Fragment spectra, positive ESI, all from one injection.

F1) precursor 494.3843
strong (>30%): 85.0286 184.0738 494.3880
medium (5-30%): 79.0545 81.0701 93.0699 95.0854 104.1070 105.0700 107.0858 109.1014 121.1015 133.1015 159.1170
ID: Small ions: 159.1170 C12H15+, 133.1015 C10H13+, 121.1015 C9H13+, 109.1014 C8H13+, 107.0858 C8H11+, 105.0700 C8H9+, 104.1070 C5H14NO+, 95.0854 C7H11+, 93.0699 C7H9+, 85.0286 C4H5O2+, 81.0701 C6H9+, 79.0545 C6H7+. Commonly read as 104.1070 (choline), though other structures fit. No confident formula. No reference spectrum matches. tR 9.8 min.

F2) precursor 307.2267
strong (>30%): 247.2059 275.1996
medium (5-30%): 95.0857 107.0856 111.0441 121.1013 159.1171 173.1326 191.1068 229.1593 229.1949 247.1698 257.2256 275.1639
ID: Small ions: 173.1326 C13H17+, 159.1171 C12H15+, 121.1013 C9H13+, 111.0441 C6H7O2+, 107.0856 C8H11+, 95.0857 C7H11+. No confident formula. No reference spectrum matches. tR 10.7 min.

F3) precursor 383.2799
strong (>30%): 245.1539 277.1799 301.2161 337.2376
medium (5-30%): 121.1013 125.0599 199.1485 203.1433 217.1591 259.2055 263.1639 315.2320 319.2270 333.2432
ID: Small ions: 125.0599 C7H9O2+, 121.1013 C9H13+. No confident formula. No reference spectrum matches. tR 11.0 min.

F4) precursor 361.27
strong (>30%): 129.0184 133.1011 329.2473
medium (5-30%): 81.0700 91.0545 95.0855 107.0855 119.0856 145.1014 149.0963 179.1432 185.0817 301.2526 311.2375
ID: Small ions: 149.0963 C10H13O+, 145.1014 C11H13+, 133.1011 C10H13+, 129.0184 C5H5O4+, 119.0856 C9H11+, 107.0855 C8H11+, 95.0855 C7H11+, 91.0545 C7H7+, 81.0700 C6H9+. No confident formula. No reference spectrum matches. tR 11.1 min.

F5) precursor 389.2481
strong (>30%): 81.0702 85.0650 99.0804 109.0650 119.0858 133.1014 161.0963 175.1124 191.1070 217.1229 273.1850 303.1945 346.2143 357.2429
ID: Small ions: 133.1014 C10H13+, 119.0858 C9H11+, 109.0650 C7H9O+, 99.0804 C6H11O+, 85.0650 C5H9O+, 81.0702 C6H9+. No confident formula. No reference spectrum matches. tR 11.2 min.

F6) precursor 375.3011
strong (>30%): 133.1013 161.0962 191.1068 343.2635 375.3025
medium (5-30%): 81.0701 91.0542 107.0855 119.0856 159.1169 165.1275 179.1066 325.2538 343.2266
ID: Small ions: 165.1275 C11H17O+, 159.1169 C12H15+, 133.1013 C10H13+, 119.0856 C9H11+, 107.0855 C8H11+, 91.0542 C7H7+, 81.0701 C6H9+. Commonly read as 91.0542 (benzyl or tropylium), though other structures fit. No confident formula. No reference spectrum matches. tR 11.2 min.

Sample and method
Source given for the study: environmental samples
MS platform: Q Exactive
Study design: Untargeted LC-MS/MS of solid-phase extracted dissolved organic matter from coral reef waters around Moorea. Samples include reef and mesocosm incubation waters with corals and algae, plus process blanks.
Setting: coral reef, Moorea
Extract: solid-phase extraction (PPL)
Material: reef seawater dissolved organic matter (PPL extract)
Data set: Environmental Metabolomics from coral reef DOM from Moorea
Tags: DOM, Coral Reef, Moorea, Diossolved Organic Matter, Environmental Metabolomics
